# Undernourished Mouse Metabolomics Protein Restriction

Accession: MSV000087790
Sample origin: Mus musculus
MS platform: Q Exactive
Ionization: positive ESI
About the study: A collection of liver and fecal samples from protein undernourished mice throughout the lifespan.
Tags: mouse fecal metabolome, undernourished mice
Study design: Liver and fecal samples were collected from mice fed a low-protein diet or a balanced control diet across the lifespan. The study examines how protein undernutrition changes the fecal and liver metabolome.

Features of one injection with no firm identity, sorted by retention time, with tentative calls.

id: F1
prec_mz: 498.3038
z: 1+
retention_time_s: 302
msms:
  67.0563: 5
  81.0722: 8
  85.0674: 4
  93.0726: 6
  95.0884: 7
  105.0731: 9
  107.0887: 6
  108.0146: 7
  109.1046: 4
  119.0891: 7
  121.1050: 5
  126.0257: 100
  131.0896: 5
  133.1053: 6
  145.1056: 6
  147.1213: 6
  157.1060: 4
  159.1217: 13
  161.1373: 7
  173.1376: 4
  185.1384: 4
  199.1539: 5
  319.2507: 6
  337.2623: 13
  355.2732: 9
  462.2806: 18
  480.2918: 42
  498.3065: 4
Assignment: Mass differences fit H2O to 480.2918, 2 H2O to 462.2806. Formula: undetermined. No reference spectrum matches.

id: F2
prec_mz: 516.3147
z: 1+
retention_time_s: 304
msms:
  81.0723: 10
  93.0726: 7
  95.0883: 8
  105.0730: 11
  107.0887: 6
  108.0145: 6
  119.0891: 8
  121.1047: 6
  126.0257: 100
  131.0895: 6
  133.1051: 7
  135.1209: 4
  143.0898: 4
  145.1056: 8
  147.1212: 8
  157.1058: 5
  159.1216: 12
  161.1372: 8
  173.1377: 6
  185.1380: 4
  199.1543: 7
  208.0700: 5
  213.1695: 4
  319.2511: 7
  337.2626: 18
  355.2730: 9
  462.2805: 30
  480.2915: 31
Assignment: Mass differences fit 2 H2O to 480.2915, 3 H2O to 462.2805. Formula: undetermined. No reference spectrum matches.

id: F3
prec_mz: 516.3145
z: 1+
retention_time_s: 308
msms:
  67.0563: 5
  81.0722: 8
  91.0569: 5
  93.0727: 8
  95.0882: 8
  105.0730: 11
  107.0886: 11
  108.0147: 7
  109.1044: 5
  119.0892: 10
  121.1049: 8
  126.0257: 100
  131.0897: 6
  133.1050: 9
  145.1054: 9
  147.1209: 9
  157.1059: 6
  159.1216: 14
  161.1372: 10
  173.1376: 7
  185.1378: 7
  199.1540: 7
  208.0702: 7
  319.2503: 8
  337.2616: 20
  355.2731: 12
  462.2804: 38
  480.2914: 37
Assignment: Mass differences fit 2 H2O to 480.2914, 3 H2O to 462.2804. Formula: undetermined. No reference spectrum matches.

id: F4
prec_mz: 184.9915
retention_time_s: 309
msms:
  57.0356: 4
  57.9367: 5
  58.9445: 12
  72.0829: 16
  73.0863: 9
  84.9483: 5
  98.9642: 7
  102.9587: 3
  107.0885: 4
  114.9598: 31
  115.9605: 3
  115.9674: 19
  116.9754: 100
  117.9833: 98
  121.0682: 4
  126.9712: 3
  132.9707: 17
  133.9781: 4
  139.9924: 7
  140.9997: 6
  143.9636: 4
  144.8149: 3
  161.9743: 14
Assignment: Likely inorganic or metal-containing ion. Estimated probability 0.80.

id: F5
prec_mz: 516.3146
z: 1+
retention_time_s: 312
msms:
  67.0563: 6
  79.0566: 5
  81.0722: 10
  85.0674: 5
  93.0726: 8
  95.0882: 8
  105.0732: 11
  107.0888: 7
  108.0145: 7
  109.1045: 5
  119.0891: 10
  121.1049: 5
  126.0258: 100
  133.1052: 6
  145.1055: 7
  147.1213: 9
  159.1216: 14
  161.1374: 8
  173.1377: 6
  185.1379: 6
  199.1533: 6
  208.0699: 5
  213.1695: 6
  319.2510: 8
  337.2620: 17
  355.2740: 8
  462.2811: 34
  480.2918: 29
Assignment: Mass differences fit 2 H2O to 480.2918, 3 H2O to 462.2811. Formula: undetermined. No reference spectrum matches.

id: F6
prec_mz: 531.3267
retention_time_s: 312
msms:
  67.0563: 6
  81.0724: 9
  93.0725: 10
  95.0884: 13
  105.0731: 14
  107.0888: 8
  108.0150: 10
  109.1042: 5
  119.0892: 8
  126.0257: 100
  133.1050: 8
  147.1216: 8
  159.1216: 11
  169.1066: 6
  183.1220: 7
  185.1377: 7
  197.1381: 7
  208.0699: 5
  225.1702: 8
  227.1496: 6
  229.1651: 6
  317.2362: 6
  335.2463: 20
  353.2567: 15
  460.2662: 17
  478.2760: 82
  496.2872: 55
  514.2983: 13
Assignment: Mass differences fit NH3 to 514.2983, H2O + NH3 to 496.2872. Formula: undetermined. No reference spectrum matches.

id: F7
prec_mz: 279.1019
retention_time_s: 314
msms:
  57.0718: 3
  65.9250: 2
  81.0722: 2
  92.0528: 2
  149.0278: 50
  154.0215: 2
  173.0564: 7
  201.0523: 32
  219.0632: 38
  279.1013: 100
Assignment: Tentative composition C10H19N2O5S+. The call may need more than this one scan.

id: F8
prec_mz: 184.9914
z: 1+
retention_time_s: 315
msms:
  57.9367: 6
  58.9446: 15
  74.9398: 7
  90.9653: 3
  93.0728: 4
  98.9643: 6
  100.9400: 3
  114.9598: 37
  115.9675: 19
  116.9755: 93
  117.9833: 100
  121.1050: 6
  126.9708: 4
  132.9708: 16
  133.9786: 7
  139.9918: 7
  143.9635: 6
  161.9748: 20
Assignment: Likely inorganic or metal-containing ion. Estimated probability 0.80.

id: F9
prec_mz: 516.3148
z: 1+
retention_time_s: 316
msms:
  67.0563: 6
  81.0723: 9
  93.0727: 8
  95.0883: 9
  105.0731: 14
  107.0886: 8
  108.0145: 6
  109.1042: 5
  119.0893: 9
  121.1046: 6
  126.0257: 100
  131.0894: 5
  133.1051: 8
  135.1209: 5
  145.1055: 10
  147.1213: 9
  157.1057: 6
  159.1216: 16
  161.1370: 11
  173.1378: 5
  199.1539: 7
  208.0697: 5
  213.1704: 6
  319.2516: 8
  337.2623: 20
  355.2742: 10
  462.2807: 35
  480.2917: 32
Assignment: Mass differences fit 2 H2O to 480.2917, 3 H2O to 462.2807. Formula: undetermined. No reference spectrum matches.

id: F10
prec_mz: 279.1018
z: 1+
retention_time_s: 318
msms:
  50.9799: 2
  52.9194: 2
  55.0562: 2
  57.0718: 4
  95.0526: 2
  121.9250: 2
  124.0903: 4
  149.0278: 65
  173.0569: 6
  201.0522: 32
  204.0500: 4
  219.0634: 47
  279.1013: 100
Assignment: Tentative composition C10H19N2O5S+. The call may need more than this one scan.

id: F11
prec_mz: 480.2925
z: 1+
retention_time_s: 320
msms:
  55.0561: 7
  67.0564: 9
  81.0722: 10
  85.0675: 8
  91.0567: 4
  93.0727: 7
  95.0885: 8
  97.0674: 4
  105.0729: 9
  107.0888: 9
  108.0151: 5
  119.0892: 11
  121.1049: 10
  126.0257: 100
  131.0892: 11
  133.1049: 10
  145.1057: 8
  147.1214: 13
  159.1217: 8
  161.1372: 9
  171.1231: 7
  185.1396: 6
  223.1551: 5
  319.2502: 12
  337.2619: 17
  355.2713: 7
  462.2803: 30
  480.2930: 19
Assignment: Mass differences fit H2O to 462.2803. By mass alone: 171.1231 C7H15N4O+. Formula: undetermined. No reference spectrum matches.

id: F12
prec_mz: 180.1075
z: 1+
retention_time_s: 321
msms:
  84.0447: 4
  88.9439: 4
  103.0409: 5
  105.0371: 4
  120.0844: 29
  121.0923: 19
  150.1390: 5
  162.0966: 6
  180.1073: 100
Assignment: Mass differences fit H2O to 162.0966. Formula: undetermined. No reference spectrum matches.

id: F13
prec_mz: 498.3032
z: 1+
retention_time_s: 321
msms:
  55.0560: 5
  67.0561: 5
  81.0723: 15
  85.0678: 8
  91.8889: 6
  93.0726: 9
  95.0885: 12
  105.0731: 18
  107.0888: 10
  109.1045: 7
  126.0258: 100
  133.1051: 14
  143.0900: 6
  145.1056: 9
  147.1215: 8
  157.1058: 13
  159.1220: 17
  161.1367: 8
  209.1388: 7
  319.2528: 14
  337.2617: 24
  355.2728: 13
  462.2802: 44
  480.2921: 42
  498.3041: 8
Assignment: Mass differences fit H2O to 480.2921, 2 H2O to 462.2802. Formula: undetermined. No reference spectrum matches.

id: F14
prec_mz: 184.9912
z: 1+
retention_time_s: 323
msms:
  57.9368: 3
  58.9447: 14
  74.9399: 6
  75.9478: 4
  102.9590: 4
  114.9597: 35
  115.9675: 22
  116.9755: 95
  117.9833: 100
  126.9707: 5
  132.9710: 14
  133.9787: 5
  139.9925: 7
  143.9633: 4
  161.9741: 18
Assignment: Likely inorganic or metal-containing ion. Estimated probability 0.80.

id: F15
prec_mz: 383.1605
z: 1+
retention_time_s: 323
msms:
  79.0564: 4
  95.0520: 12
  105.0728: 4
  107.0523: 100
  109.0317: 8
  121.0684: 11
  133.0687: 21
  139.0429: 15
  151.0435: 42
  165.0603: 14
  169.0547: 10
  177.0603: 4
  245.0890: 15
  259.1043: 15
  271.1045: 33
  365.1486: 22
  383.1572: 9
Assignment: Mass differences fit H2O to 365.1486. Tentative formulas, best first: C16H28N2NaO5S+ (score 0.12, explains 90%). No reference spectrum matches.

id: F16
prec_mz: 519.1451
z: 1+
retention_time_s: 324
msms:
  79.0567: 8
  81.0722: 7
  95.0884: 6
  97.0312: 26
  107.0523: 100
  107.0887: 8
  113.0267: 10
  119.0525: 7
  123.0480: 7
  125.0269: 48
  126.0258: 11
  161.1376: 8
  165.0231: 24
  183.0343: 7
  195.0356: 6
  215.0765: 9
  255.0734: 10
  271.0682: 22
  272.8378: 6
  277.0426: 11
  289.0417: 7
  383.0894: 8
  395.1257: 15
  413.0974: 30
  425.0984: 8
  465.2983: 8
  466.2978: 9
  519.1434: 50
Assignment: Tentative formulas, best first: C28H22F3N4OS+ (score 0.19, explains 82%). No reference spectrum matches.

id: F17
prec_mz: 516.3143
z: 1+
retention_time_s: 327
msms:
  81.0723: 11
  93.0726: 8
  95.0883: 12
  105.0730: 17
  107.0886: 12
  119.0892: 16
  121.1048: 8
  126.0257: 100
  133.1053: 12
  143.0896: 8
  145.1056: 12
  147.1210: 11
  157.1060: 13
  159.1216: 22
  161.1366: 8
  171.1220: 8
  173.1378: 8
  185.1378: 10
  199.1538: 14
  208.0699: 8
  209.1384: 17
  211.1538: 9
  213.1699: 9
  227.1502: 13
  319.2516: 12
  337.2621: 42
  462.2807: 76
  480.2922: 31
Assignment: Mass differences fit 2 H2O to 480.2922, 3 H2O to 462.2807. Formula: undetermined. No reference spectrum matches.

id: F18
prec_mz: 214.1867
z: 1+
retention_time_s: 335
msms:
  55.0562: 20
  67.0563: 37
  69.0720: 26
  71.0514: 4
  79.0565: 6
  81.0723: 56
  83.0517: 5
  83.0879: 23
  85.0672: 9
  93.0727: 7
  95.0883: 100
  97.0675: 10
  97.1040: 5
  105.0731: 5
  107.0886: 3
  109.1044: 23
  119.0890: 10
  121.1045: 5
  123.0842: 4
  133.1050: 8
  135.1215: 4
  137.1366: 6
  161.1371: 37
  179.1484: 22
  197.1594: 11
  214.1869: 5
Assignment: Mass differences fit NH3 to 197.1594, H2O + NH3 to 179.1484. Formula: undetermined. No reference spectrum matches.

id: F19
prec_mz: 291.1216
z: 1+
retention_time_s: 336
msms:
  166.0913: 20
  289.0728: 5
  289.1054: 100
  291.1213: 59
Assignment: Tentative composition C16H19O5+. This scan alone may not settle the call.
